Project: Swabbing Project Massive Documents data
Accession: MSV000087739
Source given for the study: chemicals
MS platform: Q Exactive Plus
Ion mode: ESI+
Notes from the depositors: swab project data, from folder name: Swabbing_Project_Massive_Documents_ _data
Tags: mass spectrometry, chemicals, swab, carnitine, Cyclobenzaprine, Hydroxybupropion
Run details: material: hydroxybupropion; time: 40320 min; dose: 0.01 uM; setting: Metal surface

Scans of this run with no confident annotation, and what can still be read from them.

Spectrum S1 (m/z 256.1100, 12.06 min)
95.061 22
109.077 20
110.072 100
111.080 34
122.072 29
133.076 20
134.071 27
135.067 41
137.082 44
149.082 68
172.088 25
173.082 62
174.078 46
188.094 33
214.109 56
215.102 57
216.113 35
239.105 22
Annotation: Likely magnesium adduct ion: MgC18H16+.

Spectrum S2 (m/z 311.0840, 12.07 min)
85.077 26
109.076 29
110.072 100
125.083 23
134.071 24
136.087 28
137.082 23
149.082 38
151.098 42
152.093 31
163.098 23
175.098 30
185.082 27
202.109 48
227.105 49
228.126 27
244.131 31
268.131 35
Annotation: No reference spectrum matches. No confident formula. Small ions: 109.076 C6H9N2+, 85.077 C4H9N2+.

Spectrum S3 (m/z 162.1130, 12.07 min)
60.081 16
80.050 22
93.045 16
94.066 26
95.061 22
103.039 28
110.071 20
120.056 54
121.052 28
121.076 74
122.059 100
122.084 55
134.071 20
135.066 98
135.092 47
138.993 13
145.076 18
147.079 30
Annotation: Ion formula C7H16NO3+; adduct and structure open. This scan alone may not settle the call.

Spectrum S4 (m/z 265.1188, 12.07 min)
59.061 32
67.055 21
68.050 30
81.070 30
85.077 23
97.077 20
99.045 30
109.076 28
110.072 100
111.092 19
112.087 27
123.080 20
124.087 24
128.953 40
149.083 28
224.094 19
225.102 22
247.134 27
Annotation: Tentative composition C13H17N2O4+.
Peaks: 59.061 = C2H7N2+; 67.055 = C5H7+; 68.050 = C4H6N+; 81.070 = C6H9+; 85.077 = C4H9N2+; 97.077 = C5H9N2+; 99.045 = C5H7O2+; 109.076 = C6H9N2+; 111.092 = C6H11N2+; 123.080 = C8H11O+; 149.083 = C9H11NO+•
Structure candidates for C13H16N2O4 [M+H]+, most likely first: CCOC(=O)C1C(=O)C(=[N+]=[N-])C(=O)C2CCCCC21 (0.13); Cc1cc(C(C)NCc2cc(C(=O)O)no2)c(C)o1 (0.04); Cc1cc(C(C)NCc2ccc([N+](=O)[O-])o2)c(C)o1 (0.03); not listed (0.80)

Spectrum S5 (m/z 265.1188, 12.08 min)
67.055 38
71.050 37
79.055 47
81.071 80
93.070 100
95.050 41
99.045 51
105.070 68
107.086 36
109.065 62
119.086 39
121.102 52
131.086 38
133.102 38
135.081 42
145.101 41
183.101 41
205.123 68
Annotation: Tentative composition C13H17N2O4+. This scan alone may not settle the call.
Peaks: 67.055 = C5H7+; 71.050 = C4H7O+; 79.055 = C6H7+; 81.071 = C6H9+; 93.070 = C7H9+; 95.050 = C6H7O+; 99.045 = C5H7O2+; 105.070 = C8H9+; 107.086 = C8H11+; 109.065 = C7H9O+; 119.086 = C9H11+; 131.086 = C10H11+; 133.102 = C10H13+; 135.081 = C9H11O+; 145.101 = C11H13+; 183.101 = C10H15O3+ (loss of C3H2N2O)

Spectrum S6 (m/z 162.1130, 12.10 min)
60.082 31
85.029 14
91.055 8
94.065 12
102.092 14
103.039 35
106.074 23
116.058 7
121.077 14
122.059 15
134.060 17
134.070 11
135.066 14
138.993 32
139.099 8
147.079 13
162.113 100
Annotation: Ion formula C7H16NO3+; adduct and structure open.

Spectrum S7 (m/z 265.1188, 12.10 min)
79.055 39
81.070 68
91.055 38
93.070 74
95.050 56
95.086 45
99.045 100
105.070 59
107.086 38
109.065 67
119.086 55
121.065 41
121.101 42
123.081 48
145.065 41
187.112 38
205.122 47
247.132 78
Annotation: Tentative composition C13H17N2O4+. This scan alone may not settle the call.
Peaks: 79.055 = C6H7+; 81.070 = C6H9+; 91.055 = C7H7+; 93.070 = C7H9+; 95.050 = C6H7O+; 95.086 = C7H11+; 99.045 = C5H7O2+; 105.070 = C8H9+; 107.086 = C8H11+; 109.065 = C7H9O+; 119.086 = C9H11+; 121.065 = C8H9O+; 123.081 = C8H11O+; 145.065 = C10H9O+

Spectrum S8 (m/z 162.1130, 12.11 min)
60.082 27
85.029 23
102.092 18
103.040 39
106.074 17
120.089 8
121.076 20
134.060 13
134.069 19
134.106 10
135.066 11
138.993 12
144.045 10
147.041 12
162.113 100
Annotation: Ion formula C7H16NO3+; adduct and structure open.

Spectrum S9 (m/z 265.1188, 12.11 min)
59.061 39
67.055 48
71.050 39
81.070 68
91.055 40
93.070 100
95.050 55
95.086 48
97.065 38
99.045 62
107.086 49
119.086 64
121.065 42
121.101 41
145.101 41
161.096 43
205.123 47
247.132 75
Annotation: Tentative composition C13H17N2O4+. This scan alone may not settle the call.
Peaks: 59.061 = C2H7N2+; 67.055 = C5H7+; 71.050 = C4H7O+; 81.070 = C6H9+; 91.055 = C7H7+; 93.070 = C7H9+; 95.050 = C6H7O+; 95.086 = C7H11+; 97.065 = C6H9O+; 99.045 = C5H7O2+; 107.086 = C8H11+; 119.086 = C9H11+; 121.065 = C8H9O+; 145.101 = C11H13+; 161.096 = C11H13O+

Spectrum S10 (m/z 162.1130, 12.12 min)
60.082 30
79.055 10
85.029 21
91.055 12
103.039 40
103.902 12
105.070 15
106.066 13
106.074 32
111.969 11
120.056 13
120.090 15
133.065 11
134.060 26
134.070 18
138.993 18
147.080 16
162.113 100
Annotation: Ion formula C7H16NO3+; adduct and structure open.

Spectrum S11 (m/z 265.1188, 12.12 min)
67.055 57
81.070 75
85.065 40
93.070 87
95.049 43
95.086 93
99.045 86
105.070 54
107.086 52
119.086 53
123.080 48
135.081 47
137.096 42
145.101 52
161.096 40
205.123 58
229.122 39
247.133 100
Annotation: Tentative composition C13H17N2O4+. This scan alone may not settle the call.
Peaks: 67.055 = C5H7+; 81.070 = C6H9+; 85.065 = C5H9O+; 93.070 = C7H9+; 95.049 = C6H7O+; 95.086 = C7H11+; 99.045 = C5H7O2+; 105.070 = C8H9+; 107.086 = C8H11+; 119.086 = C9H11+; 123.080 = C8H11O+; 135.081 = C9H11O+; 137.096 = C9H13O+; 145.101 = C11H13+; 161.096 = C11H13O+

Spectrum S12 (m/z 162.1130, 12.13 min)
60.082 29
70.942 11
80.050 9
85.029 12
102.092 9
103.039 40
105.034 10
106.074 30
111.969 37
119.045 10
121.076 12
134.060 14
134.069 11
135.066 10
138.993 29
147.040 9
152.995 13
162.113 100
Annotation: Ion formula C7H16NO3+; adduct and structure open.

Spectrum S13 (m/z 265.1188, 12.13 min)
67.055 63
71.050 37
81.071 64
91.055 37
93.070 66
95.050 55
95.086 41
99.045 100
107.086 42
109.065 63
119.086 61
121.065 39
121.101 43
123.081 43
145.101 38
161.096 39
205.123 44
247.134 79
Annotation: Tentative composition C13H17N2O4+. This scan alone may not settle the call.
Peaks: 67.055 = C5H7+; 71.050 = C4H7O+; 81.071 = C6H9+; 91.055 = C7H7+; 93.070 = C7H9+; 95.050 = C6H7O+; 95.086 = C7H11+; 99.045 = C5H7O2+; 107.086 = C8H11+; 109.065 = C7H9O+; 119.086 = C9H11+; 121.065 = C8H9O+; 123.081 = C8H11O+; 145.101 = C11H13+; 161.096 = C11H13O+
Structure candidates for C13H16N2O4 [M+H]+, most likely first: Phenylacetylglutamine, NC(=O)CCC(NC(=O)Cc1ccccc1)C(=O)O (0.17); not listed (0.83)

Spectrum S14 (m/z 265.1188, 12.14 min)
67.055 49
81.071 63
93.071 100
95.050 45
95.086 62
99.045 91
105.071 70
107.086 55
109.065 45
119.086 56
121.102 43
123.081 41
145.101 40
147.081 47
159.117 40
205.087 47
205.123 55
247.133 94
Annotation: Tentative composition C13H17N2O4+. This scan alone may not settle the call.
Peaks: 67.055 = C5H7+; 81.071 = C6H9+; 93.071 = C7H9+; 95.050 = C6H7O+; 95.086 = C7H11+; 99.045 = C5H7O2+; 105.071 = C8H9+; 107.086 = C8H11+; 109.065 = C7H9O+; 119.086 = C9H11+; 123.081 = C8H11O+; 145.101 = C11H13+; 147.081 = C10H11O+; 159.117 = C12H15+; 205.087 = C12H13O3+ (loss of CH4N2O)
Structure candidates for C13H16N2O4 [M+H]+, most likely first: Phenylacetylglutamine, NC(=O)CCC(NC(=O)Cc1ccccc1)C(=O)O (0.17); not listed (0.83)

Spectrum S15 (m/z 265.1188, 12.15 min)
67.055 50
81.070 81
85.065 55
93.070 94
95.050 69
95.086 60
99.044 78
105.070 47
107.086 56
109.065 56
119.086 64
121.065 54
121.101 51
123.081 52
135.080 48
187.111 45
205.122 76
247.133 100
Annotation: Tentative composition C13H17N2O4+. This scan alone may not settle the call.
Peaks: 67.055 = C5H7+; 81.070 = C6H9+; 85.065 = C5H9O+; 93.070 = C7H9+; 95.050 = C6H7O+; 95.086 = C7H11+; 99.044 = C5H7O2+; 105.070 = C8H9+; 107.086 = C8H11+; 109.065 = C7H9O+; 119.086 = C9H11+; 121.065 = C8H9O+; 123.081 = C8H11O+; 135.080 = C9H11O+
Structure candidates for C13H16N2O4 [M+H]+, most likely first: Phenylacetylglutamine, NC(=O)CCC(NC(=O)Cc1ccccc1)C(=O)O (0.17); not listed (0.83)

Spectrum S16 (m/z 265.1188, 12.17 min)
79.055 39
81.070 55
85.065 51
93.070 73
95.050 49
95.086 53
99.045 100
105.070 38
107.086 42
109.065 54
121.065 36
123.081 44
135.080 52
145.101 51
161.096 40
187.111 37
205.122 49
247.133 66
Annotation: Tentative composition C13H17N2O4+. This scan alone may not settle the call.
Peaks: 79.055 = C6H7+; 81.070 = C6H9+; 85.065 = C5H9O+; 93.070 = C7H9+; 95.050 = C6H7O+; 95.086 = C7H11+; 99.045 = C5H7O2+; 105.070 = C8H9+; 107.086 = C8H11+; 109.065 = C7H9O+; 121.065 = C8H9O+; 123.081 = C8H11O+; 135.080 = C9H11O+; 145.101 = C11H13+; 161.096 = C11H13O+
Structure candidates for C13H16N2O4 [M+H]+, most likely first: Phenylacetylglutamine, NC(=O)CCC(NC(=O)Cc1ccccc1)C(=O)O (0.17); not listed (0.83)

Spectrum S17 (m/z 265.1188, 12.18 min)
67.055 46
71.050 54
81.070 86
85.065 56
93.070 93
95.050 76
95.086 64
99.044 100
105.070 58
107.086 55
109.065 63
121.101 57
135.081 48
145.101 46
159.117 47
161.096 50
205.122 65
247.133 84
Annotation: Tentative composition C13H17N2O4+. This scan alone may not settle the call.
Peaks: 67.055 = C5H7+; 71.050 = C4H7O+; 81.070 = C6H9+; 85.065 = C5H9O+; 93.070 = C7H9+; 95.050 = C6H7O+; 95.086 = C7H11+; 99.044 = C5H7O2+; 105.070 = C8H9+; 107.086 = C8H11+; 109.065 = C7H9O+; 135.081 = C9H11O+; 145.101 = C11H13+; 159.117 = C12H15+; 161.096 = C11H13O+
Structure candidates for C13H16N2O4 [M+H]+, most likely first: Phenylacetylglutamine, NC(=O)CCC(NC(=O)Cc1ccccc1)C(=O)O (0.17); not listed (0.83)

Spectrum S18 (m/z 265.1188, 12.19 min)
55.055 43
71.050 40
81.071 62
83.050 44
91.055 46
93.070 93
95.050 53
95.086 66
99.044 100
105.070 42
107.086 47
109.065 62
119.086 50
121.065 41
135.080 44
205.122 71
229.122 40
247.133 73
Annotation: Tentative composition C13H17N2O4+. This scan alone may not settle the call.
Peaks: 55.055 = C4H7+; 71.050 = C4H7O+; 81.071 = C6H9+; 83.050 = C5H7O+; 91.055 = C7H7+; 93.070 = C7H9+; 95.050 = C6H7O+; 95.086 = C7H11+; 99.044 = C5H7O2+; 105.070 = C8H9+; 107.086 = C8H11+; 109.065 = C7H9O+; 119.086 = C9H11+; 121.065 = C8H9O+; 135.080 = C9H11O+
Structure candidates for C13H16N2O4 [M+H]+, most likely first: Phenylacetylglutamine, NC(=O)CCC(NC(=O)Cc1ccccc1)C(=O)O (0.17); not listed (0.83)

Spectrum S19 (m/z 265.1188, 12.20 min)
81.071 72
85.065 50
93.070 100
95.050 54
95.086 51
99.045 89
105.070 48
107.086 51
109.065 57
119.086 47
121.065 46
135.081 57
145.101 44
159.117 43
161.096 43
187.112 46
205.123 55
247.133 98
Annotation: Tentative composition C13H17N2O4+. This scan alone may not settle the call.
Peaks: 81.071 = C6H9+; 85.065 = C5H9O+; 93.070 = C7H9+; 95.050 = C6H7O+; 95.086 = C7H11+; 99.045 = C5H7O2+; 105.070 = C8H9+; 107.086 = C8H11+; 109.065 = C7H9O+; 119.086 = C9H11+; 121.065 = C8H9O+; 135.081 = C9H11O+; 145.101 = C11H13+; 159.117 = C12H15+; 161.096 = C11H13O+
Structure candidates for C13H16N2O4 [M+H]+, most likely first: Phenylacetylglutamine, NC(=O)CCC(NC(=O)Cc1ccccc1)C(=O)O (0.17); not listed (0.83)

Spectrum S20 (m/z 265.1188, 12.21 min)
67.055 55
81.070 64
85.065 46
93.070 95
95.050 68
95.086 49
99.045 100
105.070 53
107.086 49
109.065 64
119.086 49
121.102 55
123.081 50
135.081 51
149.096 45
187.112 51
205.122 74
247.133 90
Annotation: Tentative composition C13H17N2O4+. This scan alone may not settle the call.
Peaks: 67.055 = C5H7+; 81.070 = C6H9+; 85.065 = C5H9O+; 93.070 = C7H9+; 95.050 = C6H7O+; 95.086 = C7H11+; 99.045 = C5H7O2+; 105.070 = C8H9+; 107.086 = C8H11+; 109.065 = C7H9O+; 119.086 = C9H11+; 123.081 = C8H11O+; 135.081 = C9H11O+; 149.096 = C10H13O+
Structure candidates for C13H16N2O4 [M+H]+, most likely first: Phenylacetylglutamine, NC(=O)CCC(NC(=O)Cc1ccccc1)C(=O)O (0.17); not listed (0.83)

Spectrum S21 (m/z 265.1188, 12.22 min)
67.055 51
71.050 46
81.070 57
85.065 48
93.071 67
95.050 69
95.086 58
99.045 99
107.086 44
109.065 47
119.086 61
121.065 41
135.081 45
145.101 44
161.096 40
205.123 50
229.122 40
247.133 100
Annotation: Tentative composition C13H17N2O4+. This scan alone may not settle the call.
Peaks: 67.055 = C5H7+; 71.050 = C4H7O+; 81.070 = C6H9+; 85.065 = C5H9O+; 93.071 = C7H9+; 95.050 = C6H7O+; 95.086 = C7H11+; 99.045 = C5H7O2+; 107.086 = C8H11+; 109.065 = C7H9O+; 119.086 = C9H11+; 121.065 = C8H9O+; 135.081 = C9H11O+; 145.101 = C11H13+; 161.096 = C11H13O+
Structure candidates for C13H16N2O4 [M+H]+, most likely first: Phenylacetylglutamine, NC(=O)CCC(NC(=O)Cc1ccccc1)C(=O)O (0.17); not listed (0.83)

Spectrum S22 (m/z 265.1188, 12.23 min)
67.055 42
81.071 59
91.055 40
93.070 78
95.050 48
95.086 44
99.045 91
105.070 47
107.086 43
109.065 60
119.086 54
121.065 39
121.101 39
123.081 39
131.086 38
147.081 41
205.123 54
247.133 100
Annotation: Tentative composition C13H17N2O4+. This scan alone may not settle the call.
Peaks: 67.055 = C5H7+; 81.071 = C6H9+; 91.055 = C7H7+; 93.070 = C7H9+; 95.050 = C6H7O+; 95.086 = C7H11+; 99.045 = C5H7O2+; 105.070 = C8H9+; 107.086 = C8H11+; 109.065 = C7H9O+; 119.086 = C9H11+; 121.065 = C8H9O+; 123.081 = C8H11O+; 131.086 = C10H11+; 147.081 = C10H11O+
Structure candidates for C13H16N2O4 [M+H]+, most likely first: Phenylacetylglutamine, NC(=O)CCC(NC(=O)Cc1ccccc1)C(=O)O (0.17); not listed (0.83)

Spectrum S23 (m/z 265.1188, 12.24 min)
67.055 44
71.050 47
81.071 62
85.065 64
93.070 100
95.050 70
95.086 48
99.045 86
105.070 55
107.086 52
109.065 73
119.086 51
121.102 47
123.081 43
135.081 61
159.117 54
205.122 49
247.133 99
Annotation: Tentative composition C13H17N2O4+. This scan alone may not settle the call.
Peaks: 67.055 = C5H7+; 71.050 = C4H7O+; 81.071 = C6H9+; 85.065 = C5H9O+; 93.070 = C7H9+; 95.050 = C6H7O+; 95.086 = C7H11+; 99.045 = C5H7O2+; 105.070 = C8H9+; 107.086 = C8H11+; 109.065 = C7H9O+; 119.086 = C9H11+; 123.081 = C8H11O+; 135.081 = C9H11O+; 159.117 = C12H15+
Structure candidates for C13H16N2O4 [M+H]+, most likely first: Phenylacetylglutamine, NC(=O)CCC(NC(=O)Cc1ccccc1)C(=O)O (0.17); not listed (0.83)

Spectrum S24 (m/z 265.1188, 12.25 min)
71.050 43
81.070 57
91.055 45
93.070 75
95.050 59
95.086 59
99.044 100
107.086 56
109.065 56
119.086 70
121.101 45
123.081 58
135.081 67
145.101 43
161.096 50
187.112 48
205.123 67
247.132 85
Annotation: Tentative composition C13H17N2O4+. This scan alone may not settle the call.
Peaks: 71.050 = C4H7O+; 81.070 = C6H9+; 91.055 = C7H7+; 93.070 = C7H9+; 95.050 = C6H7O+; 95.086 = C7H11+; 99.044 = C5H7O2+; 107.086 = C8H11+; 109.065 = C7H9O+; 119.086 = C9H11+; 123.081 = C8H11O+; 135.081 = C9H11O+; 145.101 = C11H13+; 161.096 = C11H13O+
Structure candidates for C13H16N2O4 [M+H]+, most likely first: Phenylacetylglutamine, NC(=O)CCC(NC(=O)Cc1ccccc1)C(=O)O (0.17); not listed (0.83)

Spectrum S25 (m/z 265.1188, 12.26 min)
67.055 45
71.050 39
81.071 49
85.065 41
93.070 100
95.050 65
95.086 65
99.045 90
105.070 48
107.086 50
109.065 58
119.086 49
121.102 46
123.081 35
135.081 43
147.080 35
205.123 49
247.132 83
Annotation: Tentative composition C13H17N2O4+. This scan alone may not settle the call.
Peaks: 67.055 = C5H7+; 71.050 = C4H7O+; 81.071 = C6H9+; 85.065 = C5H9O+; 93.070 = C7H9+; 95.050 = C6H7O+; 95.086 = C7H11+; 99.045 = C5H7O2+; 105.070 = C8H9+; 107.086 = C8H11+; 109.065 = C7H9O+; 119.086 = C9H11+; 123.081 = C8H11O+; 135.081 = C9H11O+; 147.080 = C10H11O+
Structure candidates for C13H16N2O4 [M+H]+, most likely first: Phenylacetylglutamine, NC(=O)CCC(NC(=O)Cc1ccccc1)C(=O)O (0.17); not listed (0.83)
